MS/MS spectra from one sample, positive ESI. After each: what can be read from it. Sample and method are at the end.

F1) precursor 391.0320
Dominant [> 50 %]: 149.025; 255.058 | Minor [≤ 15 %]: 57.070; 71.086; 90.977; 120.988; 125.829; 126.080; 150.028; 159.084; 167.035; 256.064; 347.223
Low-mass fragments fit 71.086 C5H11+, 57.070 C4H9+. Observed at 7.5 min.

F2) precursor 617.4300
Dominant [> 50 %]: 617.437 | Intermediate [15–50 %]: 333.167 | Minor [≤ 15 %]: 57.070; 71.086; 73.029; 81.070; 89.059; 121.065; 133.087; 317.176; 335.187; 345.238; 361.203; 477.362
Low-mass fragments fit 89.059 C4H9O2+, 81.070 C6H9+, 73.029 C3H5O2+, 71.086 C5H11+, 57.070 C4H9+. Often a marker: 89.059 (polyethylene glycol unit); isomers are possible. Observed at 5.9 min.

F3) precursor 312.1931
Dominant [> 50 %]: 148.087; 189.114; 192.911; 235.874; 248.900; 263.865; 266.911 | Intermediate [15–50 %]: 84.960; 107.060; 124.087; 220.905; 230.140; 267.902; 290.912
Unassigned. Observed at 7.7 min.

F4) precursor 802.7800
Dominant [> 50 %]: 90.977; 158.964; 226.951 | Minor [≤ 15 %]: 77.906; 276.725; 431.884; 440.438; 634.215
Probably not a sample metabolite as such: salt cluster ion, C9H13O20Cl2Na11K+. (p = 0.70). Observed at 7.1 min.

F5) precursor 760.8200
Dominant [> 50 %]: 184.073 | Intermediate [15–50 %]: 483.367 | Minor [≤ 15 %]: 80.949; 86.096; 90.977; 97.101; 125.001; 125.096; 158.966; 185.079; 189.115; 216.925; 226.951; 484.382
Probably not a sample metabolite as such: salt cluster ion, C10H10O20ClNa12+. A better scan would help confirm this. (p = 0.73). Observed at 7.7 min.

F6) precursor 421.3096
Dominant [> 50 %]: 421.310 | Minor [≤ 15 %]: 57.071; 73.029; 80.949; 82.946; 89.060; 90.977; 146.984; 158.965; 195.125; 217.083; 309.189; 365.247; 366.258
Mass differences fit C4H8 to 365.247. Low-mass fragments fit 89.060 C4H9O2+, 73.029 C3H5O2+, 57.071 C4H9+. Often a marker: 89.060 (polyethylene glycol unit); isomers are possible. Observed at 6.3 min.

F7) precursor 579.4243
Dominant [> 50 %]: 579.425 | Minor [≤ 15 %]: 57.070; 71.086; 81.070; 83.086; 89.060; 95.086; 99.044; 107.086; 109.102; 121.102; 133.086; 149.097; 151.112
Ranked ion formulas (unconfirmed): C34H59O7+ (score 0.59, explains 100%). The first would be C34H58O7 as [M+H]+. If C34H59O7+: fragments: 151.112 C10H15O+, 149.097 C10H13O+, 109.102 C8H13+, 107.086 C8H11+, 99.044 C5H7O2+, 95.086 C7H11+, 83.086 C6H11+, 81.070 C6H9+, 71.086 C5H11+, 57.070 C4H9+. Observed at 5.8 min.

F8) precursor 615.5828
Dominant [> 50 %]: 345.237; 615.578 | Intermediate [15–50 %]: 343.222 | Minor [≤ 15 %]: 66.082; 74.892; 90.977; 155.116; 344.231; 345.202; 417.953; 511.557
Best ion formula, uncertain: C38H76N2NaO2+. Another ion of the same compound would help confirm this. Observed at 6.5 min.

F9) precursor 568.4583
Dominant [> 50 %]: 167.109; 195.102 [C11H15O3+] | Intermediate [15–50 %]: 125.097; 133.103; 139.077; 149.098; 151.113; 153.092 [C9H13O2+]; 183.104; 259.171 [C17H23O2+]; 277.179 [C17H25O3+] | Minor [≤ 15 %]: 90.977; 196.107; 295.193
C33H62NO6+; most likely C33H58O6 as [M+NH4]+. No structure assigned. A better scan would help confirm this. (p = 0.91). Observed at 6.0 min.

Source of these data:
Organism or sample type: Homo sapiens
Acquired on: Q Exactive
Preparation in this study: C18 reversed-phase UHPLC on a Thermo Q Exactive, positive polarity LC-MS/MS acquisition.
Study design: Untargeted metabolomics of human plasma and stool samples to study the effect of sleep and circadian disruption. Runs include plasma and stool samples plus solvent blanks, methanol QC and standard mix runs.
Method: C18 RP-UHPLC, positive mode, Q Exactive
Material: feces
Data set: ONR HumanStudy
Repository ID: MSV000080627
